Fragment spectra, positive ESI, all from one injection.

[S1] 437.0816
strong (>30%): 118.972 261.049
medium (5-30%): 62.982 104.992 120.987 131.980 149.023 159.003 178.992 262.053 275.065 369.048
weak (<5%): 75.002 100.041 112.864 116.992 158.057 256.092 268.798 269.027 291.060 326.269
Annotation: Mass differences fit C6H8O6 to 261.049. Ranked ion formulas (unconfirmed): C21H22ClO6S+ (score 0.09, explains 67%). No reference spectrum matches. tR 177 s.

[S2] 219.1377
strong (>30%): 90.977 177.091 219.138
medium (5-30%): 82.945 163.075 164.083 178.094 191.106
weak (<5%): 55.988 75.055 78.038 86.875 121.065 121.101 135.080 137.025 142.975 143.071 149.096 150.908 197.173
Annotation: C14H19O2+; most likely C14H18O2 as [M+H]+. No structure assigned. tR 177 s.
Possible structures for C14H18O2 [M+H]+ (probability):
  2,2,7,7-tetramethyl-3,6-dihydrofuro[3,2-g][1]benzofuran, CC1(C)Cc2ccc3c(c2O1)OC(C)(C)C3: 0.37
  2,2-dimethyl-7-(2-methylprop-2-enoxy)-3H-1-benzofuran, C=C(C)COc1cccc2c1OC(C)(C)C2: 0.16
  3,8-dimethyl-2,3,4,7,8,9-hexahydropyrano[2,3-g]chromene, CC1COc2cc3c(cc2C1)OCC(C)C3: 0.06
  not listed: 0.41
Fragment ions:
  m/z 219.138 precursor
  m/z 191.106 C12H15O2+ (loss of C2H4)
  m/z 177.091 C11H13O2+ (loss of C3H6)
  m/z 164.083 C10H12O2+•
  m/z 163.075 C10H11O2+ (loss of C4H8)
  m/z 135.080 C9H11O+ (loss of C5H8O)

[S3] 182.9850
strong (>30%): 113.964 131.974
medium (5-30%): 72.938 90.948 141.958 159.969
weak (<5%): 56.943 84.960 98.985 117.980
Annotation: Reads as inorganic or metal-containing ion. tR 178 s.

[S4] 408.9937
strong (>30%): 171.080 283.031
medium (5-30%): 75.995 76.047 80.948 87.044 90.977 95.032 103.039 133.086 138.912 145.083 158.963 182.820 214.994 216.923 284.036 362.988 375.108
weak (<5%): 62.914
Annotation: Small ions: 171.080 C12H11O+, 133.086 C6H13O3+, 103.039 C4H7O3+, 87.044 C4H7O2+. No formula scored well. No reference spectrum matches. tR 179 s.

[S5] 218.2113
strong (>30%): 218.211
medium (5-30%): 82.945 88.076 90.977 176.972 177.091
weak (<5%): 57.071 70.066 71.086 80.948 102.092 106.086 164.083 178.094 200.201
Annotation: The ion is C12H28NO2+. tR 184 s.

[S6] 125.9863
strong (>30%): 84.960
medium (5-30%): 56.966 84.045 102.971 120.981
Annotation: Probably not a sample metabolite as such: calcium adduct ion, CaC3H4NO2+. tR 185 s.

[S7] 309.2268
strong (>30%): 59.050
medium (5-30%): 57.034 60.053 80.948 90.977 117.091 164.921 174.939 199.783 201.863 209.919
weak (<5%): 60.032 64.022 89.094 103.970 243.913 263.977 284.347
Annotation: [M+H]+ of C15H32O6; best candidate, uncertain: PPG (5), CC(O)COC(C)COC(C)COC(C)COC(C)CO. A better scan would help confirm this. tR 185 s.
Possible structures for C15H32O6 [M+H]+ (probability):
  PPG (5), CC(O)COC(C)COC(C)COC(C)COC(C)CO: 0.53
  CC(O)COC(C)COCC(C)OCC(C)OCC(C)O: 0.06
  not listed: 0.41
Fragment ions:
  m/z 117.091 C6H13O2+
  m/z 59.050 C3H7O+
  m/z 57.034 C3H5O+

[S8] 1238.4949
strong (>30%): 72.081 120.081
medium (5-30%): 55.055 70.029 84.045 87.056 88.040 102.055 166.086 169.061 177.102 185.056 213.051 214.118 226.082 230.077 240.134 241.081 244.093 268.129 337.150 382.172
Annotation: Small ions: 169.061 C7H9N2O3+, 120.081 C8H10N+, 102.055 C4H8NO2+, 88.040 C3H6NO2+, 87.056 C3H7N2O+, 84.045 C4H6NO+. Commonly read as 120.081 (phenylalanine immonium), though other structures fit. No formula scored well. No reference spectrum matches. tR 187 s.

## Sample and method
Organism or sample type: Homo sapiens
Mass spectrometer: Q Exactive
Material: blood plasma
Study: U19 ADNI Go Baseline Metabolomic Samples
Keywords: plasma
MassIVE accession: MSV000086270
